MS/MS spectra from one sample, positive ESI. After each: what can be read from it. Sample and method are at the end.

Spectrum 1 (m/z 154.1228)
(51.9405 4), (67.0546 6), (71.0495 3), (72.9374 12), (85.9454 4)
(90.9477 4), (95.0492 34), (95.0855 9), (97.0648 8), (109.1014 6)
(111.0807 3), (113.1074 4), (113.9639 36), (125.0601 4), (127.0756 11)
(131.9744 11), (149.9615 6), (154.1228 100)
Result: Best ion formula, uncertain: C9H16NO+. tR 4.2 min.

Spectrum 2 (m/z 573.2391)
(79.0545 9), (120.0446 10) (C7H6NO+), (266.0978 100) (C17H13FNO+), (267.1015 12), (292.1122 10) (C22H14N+)
(306.1292 40) (C20H17FNO+), (308.1448 75) (C20H19FNO+), (309.1485 13), (332.1447 10), (334.1610 10) (C22H21FNO+)
(357.2790 39), (396.1623 13), (436.1919 10), (454.2014 49) (C29H28NO4+), (455.2058 20)
(456.2187 64), (480.1818 13), (573.2394 24) (precursor)
Result: C33H34FN2O6+; most likely C33H33FN2O6 as [M+H]+. No structure assigned. Confidence 0.74. tR 4.3 min.
Structure candidates for C33H33FN2O6 [M+H]+, most likely first: CC(C)c1c(C(=O)Nc2ccccc2)c(-c2cccc(O)c2)c(-c2ccc(F)cc2)n1CCC(=O)CC(O)CC(=O)O (in silico), p=0.06; CC(C)c1c(C(=O)Nc2ccccc2)c(-c2ccccc2O)c(-c2ccc(F)cc2)n1CCC(=O)CC(O)CC(=O)O (in silico), p=0.05; something else, p=0.89

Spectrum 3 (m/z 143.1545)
(62.9294 5), (72.0811 32) (C4H10N+ (loss of C4H9N)), (79.0181 14), (84.9598 65), (85.0761 11) (C4H9N2+ (loss of C4H10))
(88.0232 7), (98.0600 6), (98.0965 9) (C6H12N+ (loss of C2H7N)), (100.1121 60) (C6H14N+ (loss of C2H5N)), (102.9704 11)
(103.9557 14), (113.1073 5) (C6H13N2+ (loss of C2H6)), (114.1153 100), (115.1188 6), (120.0238 21)
(121.9664 60), (122.0195 10), (143.1546 20) (precursor)
Result: C8H19N2+; most likely C8H18N2 as [M+H]+. No structure assigned. Confidence 0.73. tR 4.3 min.

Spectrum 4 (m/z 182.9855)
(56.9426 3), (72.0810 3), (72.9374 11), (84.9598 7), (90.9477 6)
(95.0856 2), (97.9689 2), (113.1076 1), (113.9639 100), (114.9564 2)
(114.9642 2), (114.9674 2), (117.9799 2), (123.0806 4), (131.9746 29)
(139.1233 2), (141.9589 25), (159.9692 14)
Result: Reads as inorganic or metal-containing ion. Confidence 0.80. tR 4.3 min.

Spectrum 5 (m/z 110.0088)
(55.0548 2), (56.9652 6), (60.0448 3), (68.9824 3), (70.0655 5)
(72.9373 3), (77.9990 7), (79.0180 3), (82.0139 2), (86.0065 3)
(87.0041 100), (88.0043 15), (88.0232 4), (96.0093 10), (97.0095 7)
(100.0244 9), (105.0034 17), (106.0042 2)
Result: Likely magnesium adduct ion: MgC3H4NO2+. Confidence 0.94. tR 4.3 min.

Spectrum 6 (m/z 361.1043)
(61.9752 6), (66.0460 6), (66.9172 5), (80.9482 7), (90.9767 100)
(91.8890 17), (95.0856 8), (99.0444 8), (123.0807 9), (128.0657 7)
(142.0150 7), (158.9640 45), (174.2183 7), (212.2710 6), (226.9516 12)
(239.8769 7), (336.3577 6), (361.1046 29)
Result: Composition C20H18NaO5+; not identified further. This ion alone may not settle the call. Some main peaks are unassigned, so the spectrum may be mixed. tR 4.3 min.

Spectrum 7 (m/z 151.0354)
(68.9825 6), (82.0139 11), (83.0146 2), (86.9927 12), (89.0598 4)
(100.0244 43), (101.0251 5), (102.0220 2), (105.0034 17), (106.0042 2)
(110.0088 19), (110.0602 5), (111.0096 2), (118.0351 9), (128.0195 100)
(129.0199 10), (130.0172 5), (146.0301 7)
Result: Likely magnesium adduct ion: MgC5H7N2O2+. Confidence 0.79. tR 4.3 min.

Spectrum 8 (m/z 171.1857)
(72.0447 12), (72.0811 12) (C4H10N+ (loss of C6H13N)), (83.0857 8) (C6H11+ (loss of C4H12N2)), (86.0966 10) (C5H12N+ (loss of C5H11N)), (88.9526 17)
(89.0710 21), (100.1121 100) (C6H14N+ (loss of C4H9N)), (111.0805 5), (113.1074 21) (C6H13N2+ (loss of C4H10)), (122.0194 7)
(125.0963 5), (128.1437 6) (C8H18N+ (loss of C2H5N)), (130.9668 7), (142.1467 82), (143.1500 6)
(148.9773 9), (150.0142 15), (171.1856 22) (precursor)
Result: C10H23N2+; most likely C10H22N2 as [M+H]+. No structure assigned. Confidence 0.83. tR 4.3 min.

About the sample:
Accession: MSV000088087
